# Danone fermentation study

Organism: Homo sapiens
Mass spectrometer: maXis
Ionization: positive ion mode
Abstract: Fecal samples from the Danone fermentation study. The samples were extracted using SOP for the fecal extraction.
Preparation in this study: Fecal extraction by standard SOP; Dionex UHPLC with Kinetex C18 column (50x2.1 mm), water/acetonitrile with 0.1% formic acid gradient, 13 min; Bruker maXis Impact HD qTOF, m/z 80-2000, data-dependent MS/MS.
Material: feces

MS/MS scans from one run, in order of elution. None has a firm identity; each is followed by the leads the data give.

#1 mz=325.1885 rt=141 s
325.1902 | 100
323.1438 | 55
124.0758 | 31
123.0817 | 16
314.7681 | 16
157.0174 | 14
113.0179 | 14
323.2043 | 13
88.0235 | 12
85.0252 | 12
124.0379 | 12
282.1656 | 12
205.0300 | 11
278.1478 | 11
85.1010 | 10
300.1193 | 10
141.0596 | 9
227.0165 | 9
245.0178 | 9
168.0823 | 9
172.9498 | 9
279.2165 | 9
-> Low-mass fragments fit 124.0758 C7H10NO+, 85.1010 C6H13+.

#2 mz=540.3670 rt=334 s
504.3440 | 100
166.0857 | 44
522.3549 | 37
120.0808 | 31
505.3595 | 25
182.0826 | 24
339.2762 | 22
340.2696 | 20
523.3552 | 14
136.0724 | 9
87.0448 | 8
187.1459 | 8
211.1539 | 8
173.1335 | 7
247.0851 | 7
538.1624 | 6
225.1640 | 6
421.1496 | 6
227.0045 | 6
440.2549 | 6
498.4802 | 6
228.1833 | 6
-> Ion formula C33H50NO5+; adduct and structure open.

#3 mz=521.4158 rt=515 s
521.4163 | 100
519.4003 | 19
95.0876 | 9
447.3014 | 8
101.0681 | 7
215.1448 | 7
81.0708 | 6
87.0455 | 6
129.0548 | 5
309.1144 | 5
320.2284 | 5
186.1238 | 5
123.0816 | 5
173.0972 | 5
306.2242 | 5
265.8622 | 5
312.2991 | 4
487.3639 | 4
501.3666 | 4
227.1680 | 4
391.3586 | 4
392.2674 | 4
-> Low-mass fragments fit 129.0548 C6H9O3+.

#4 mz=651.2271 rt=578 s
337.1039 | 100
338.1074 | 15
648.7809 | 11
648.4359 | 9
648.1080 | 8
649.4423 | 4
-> Formula candidates: C35H41O8P2+ (50% of fragment height).

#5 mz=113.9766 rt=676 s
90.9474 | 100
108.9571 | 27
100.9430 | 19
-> Reads as inorganic or metal-containing ion.
